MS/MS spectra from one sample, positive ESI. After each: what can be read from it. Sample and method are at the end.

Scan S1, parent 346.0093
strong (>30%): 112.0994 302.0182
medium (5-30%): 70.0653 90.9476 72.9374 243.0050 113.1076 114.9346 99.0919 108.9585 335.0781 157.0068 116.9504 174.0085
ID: By mass alone: 113.1076 C6H13N2+, 99.0919 C5H11N2+, 70.0653 C4H8N+. Commonly read as 70.0653 (proline immonium), though other structures fit. Elutes at 124 s.

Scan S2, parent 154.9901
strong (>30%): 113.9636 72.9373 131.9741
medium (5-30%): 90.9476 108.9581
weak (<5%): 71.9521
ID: Reads as inorganic or metal-containing ion. Elutes at 125 s.

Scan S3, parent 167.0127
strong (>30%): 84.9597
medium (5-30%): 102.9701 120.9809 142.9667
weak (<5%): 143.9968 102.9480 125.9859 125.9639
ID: Reads as inorganic or metal-containing ion. Elutes at 127 s.

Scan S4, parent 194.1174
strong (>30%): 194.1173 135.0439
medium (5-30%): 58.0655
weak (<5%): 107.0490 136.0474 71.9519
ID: Tentatively (4-carboxyphenyl)methyl-trimethylazanium, C[N+](C)(C)Cc1ccc(C(=O)O)cc1 or a related isomer (C11H16NO2, [M]+). Elutes at 128 s.
Chance of each structure for C11H16NO2 [M]+: (4-carboxyphenyl)methyl-trimethylazanium, C[N+](C)(C)Cc1ccc(C(=O)O)cc1 (0.40); (3-carboxyphenyl)methyl-trimethylazanium, C[N+](C)(C)Cc1cccc(C(=O)O)c1 (0.06); none of these (0.54)
Fragment ions: 194.1173 = precursor; 135.0439 = C8H7O2+ (C3H9N lost); 107.0490 = C7H7O+ (C4H9NO lost); 58.0655 = C3H8N+

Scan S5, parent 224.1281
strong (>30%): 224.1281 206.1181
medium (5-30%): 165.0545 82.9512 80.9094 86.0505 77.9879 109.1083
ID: Ion formula probably C12H18NO3+. Elutes at 130 s.
Fragment ions: 224.1281 = precursor; 206.1181 = C12H16NO2+ (H2O lost); 165.0545 = C9H9O3+ (C3H9N lost)

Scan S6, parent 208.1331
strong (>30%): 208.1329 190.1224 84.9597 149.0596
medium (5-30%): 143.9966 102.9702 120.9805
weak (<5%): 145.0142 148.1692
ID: Composition C12H18NO2+; not identified further. A better scan would help confirm this. Elutes at 130 s.

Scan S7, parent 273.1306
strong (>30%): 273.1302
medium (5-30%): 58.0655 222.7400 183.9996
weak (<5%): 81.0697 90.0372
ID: Reads as inorganic or metal-containing ion. A better scan would help confirm this. Elutes at 136 s.

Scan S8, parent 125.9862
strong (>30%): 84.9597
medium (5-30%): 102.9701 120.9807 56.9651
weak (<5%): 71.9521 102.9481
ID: Probably not a sample metabolite as such: calcium adduct ion, CaC3H4NO2+. Elutes at 138 s.

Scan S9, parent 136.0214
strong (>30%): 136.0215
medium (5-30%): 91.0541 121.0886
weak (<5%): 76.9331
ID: Ion formula probably C7H6NS+. Elutes at 139 s.

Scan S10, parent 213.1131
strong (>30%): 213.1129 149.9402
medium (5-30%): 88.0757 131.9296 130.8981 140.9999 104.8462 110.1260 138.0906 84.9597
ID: Reads as inorganic or metal-containing ion. A better scan would help confirm this. Elutes at 141 s.

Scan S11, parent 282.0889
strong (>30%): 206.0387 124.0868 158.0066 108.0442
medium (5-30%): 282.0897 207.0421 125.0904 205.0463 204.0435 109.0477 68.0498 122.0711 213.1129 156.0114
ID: By mass alone: 124.0868 C6H10N3+, 122.0711 C6H8N3+, 108.0442 C6H6NO+, 68.0498 C4H6N+. Elutes at 142 s.

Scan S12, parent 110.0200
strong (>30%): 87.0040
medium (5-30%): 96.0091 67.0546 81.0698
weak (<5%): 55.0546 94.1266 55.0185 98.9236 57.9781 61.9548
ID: Probably not a sample metabolite as such: magnesium adduct ion, MgC2H4N3O+. A better scan would help confirm this. Elutes at 143 s.

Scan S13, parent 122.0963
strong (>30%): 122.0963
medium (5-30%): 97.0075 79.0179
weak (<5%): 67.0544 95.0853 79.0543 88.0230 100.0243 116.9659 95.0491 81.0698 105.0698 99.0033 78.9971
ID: Composition C8H12N+; not identified further. Elutes at 143 s.

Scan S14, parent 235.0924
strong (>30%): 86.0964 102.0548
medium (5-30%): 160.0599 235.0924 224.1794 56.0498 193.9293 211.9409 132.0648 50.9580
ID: Tentatively Ethylenediaminetriacetic acid, O=C(O)CNCCN(CC(=O)O)CC(=O)O (C8H14N2O6, [M+H]+). Likely class: Carboxylic acids and derivatives. Elutes at 145 s.
Chance of each structure for C8H14N2O6 [M+H]+: Ethylenediaminetriacetic acid, O=C(O)CNCCN(CC(=O)O)CC(=O)O (0.65); none of these (0.35)
Fragment ions: 235.0924 = precursor; 160.0599 = C6H10NO4+ (C2H5NO2 lost); 132.0648 = C5H10NO3+; 102.0548 = C4H8NO2+; 86.0964 = C5H12N+; 56.0498 = C3H6N+

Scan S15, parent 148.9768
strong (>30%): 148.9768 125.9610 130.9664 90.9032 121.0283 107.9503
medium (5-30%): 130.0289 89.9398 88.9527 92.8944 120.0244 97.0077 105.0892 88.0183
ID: Reads as inorganic or metal-containing ion. Elutes at 145 s.

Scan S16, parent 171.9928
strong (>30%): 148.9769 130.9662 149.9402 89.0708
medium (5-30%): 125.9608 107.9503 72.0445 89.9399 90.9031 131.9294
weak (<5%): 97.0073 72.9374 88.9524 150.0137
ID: Reads as inorganic or metal-containing ion. Elutes at 146 s.

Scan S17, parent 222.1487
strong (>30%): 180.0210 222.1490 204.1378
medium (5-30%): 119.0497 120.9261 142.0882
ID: Composition C13H20NO2+; not identified further. A better scan would help confirm this. Elutes at 148 s.

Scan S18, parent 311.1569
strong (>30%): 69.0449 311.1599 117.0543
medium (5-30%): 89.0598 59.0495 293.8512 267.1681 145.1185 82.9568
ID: By mass alone: 117.0543 C5H9O3+, 89.0598 C4H9O2+, 69.0449 C3H5N2+, 59.0495 C3H7O+. Elutes at 150 s.

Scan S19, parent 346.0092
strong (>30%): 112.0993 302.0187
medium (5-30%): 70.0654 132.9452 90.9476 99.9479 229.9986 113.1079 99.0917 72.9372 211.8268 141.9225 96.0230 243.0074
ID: Precursor loses CO2 to 302.0187. By mass alone: 99.0917 C5H11N2+, 70.0654 C4H8N+. Commonly read as 70.0654 (proline immonium), though other structures fit. Elutes at 154 s.

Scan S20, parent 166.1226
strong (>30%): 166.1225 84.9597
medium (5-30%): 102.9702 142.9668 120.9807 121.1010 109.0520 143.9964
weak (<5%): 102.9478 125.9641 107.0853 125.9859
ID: Ion formula probably C10H16NO+. Much of the strong signal is not assigned to this ion. Elutes at 157 s.

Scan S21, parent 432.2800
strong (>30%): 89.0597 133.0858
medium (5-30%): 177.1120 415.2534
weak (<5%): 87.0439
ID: Likely Nonaethylene glycol, OCCOCCOCCOCCOCCOCCOCCOCCOCCO (C18H38O10, [M+NH4]+). Elutes at 157 s.
Chance of each structure for C18H38O10 [M+NH4]+: Nonaethylene glycol, OCCOCCOCCOCCOCCOCCOCCOCCOCCO (0.88); none of these (0.12)
Fragment ions: 415.2534 = C18H39O10+ (NH3 lost); 177.1120 = C8H17O4+ from *CCOCCOCCOCCO; 133.0858 = C6H13O3+ from *CCOCCOCCO; 89.0597 = C4H9O2+ from *CCOCCO; 87.0439 = C4H7O2+

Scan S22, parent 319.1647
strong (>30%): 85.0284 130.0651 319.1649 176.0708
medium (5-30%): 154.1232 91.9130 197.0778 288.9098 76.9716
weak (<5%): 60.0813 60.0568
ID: Tentatively C[N+](C)(C)CC(CC(=O)[O-])OC(=O)Cc1c[nH]c2ccccc12 (C17H22N2O4, [M+H]+). Elutes at 159 s.
Chance of each structure for C17H22N2O4 [M+H]+: C[N+](C)(C)CC(CC(=O)[O-])OC(=O)Cc1c[nH]c2ccccc12 (0.70); none of these (0.30)
Fragment ions: 319.1649 = precursor; 176.0708 = C10H10NO2+; 154.1232 = C9H16NO+; 130.0651 = C9H8N+; 85.0284 = C4H5O2+; 60.0813 = C3H10N+

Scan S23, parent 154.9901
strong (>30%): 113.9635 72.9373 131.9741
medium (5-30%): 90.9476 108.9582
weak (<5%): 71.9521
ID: Reads as inorganic or metal-containing ion. Elutes at 159 s.

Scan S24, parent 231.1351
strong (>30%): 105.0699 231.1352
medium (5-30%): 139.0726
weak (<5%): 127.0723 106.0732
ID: Tentatively 2-N-[(2-methylphenyl)methyl]-1,3,5-triazine-2,4,6-triamine, Cc1ccccc1CNc1nc(N)nc(N)n1 (C11H14N6, [M+H]+). Elutes at 160 s.
Chance of each structure for C11H14N6 [M+H]+: 2-N-[(2-methylphenyl)methyl]-1,3,5-triazine-2,4,6-triamine, Cc1ccccc1CNc1nc(N)nc(N)n1 (0.51); 2-N-[(4-methylphenyl)methyl]-1,3,5-triazine-2,4,6-triamine, Cc1ccc(CNc2nc(N)nc(N)n2)cc1 (0.04); none of these (0.45)

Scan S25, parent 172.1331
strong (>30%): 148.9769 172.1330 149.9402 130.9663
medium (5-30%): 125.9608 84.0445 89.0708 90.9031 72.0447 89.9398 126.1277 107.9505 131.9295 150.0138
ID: Likely formula C9H17NO2 ([M+H]+, ion C9H18NO2+). Much of the strong signal is not assigned to this ion. Elutes at 162 s.

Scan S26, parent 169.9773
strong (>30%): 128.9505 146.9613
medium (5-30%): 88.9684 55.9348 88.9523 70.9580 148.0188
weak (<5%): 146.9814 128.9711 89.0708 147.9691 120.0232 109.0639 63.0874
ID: Reads as inorganic or metal-containing ion. Elutes at 162 s.

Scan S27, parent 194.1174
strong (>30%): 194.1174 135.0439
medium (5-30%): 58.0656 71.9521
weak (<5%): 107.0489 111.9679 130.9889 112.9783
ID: Tentatively (4-carboxyphenyl)methyl-trimethylazanium, C[N+](C)(C)Cc1ccc(C(=O)O)cc1 or a related isomer (C11H16NO2, [M]+). Elutes at 162 s.
Chance of each structure for C11H16NO2 [M]+: (4-carboxyphenyl)methyl-trimethylazanium, C[N+](C)(C)Cc1ccc(C(=O)O)cc1 (0.39); (3-carboxyphenyl)methyl-trimethylazanium, C[N+](C)(C)Cc1cccc(C(=O)O)c1 (0.06); none of these (0.55)
Fragment ions: 194.1174 = precursor; 135.0439 = C8H7O2+ (C3H9N lost); 107.0489 = C7H7O+ (C4H9NO lost); 58.0656 = C3H8N+

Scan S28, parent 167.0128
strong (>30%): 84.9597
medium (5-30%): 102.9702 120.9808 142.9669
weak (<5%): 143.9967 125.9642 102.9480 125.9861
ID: Reads as inorganic or metal-containing ion. Elutes at 163 s.

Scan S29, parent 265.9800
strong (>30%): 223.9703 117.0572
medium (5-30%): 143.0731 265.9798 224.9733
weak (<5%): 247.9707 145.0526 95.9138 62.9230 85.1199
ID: Likely formula C11H8BrNO2 ([M+H]+, ion C11H9BrNO2+). Elutes at 164 s.
Fragment ions: 265.9798 = precursor; 247.9707 = C11H7BrNO+ (H2O lost); 223.9703 = C9H7BrNO+ (C2H2O lost); 143.0731 = C10H9N+•; 117.0572 = C8H7N+•

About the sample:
Sample origin: Homo sapiens
MS platform: Q Exactive
Study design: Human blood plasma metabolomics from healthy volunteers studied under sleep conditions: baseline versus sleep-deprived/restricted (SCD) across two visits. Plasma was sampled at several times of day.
Clinical group: sleep deprivation
Extract: methanol-water (4:1)
Method: C18 positive mode Q Exactive
Material: blood plasma
Time: Visit1
Sampling clock time: 5:20
Data set: ONR Primary - Human-Plasma
Tags: GNPS, metabolomics, sleep, humans
Repository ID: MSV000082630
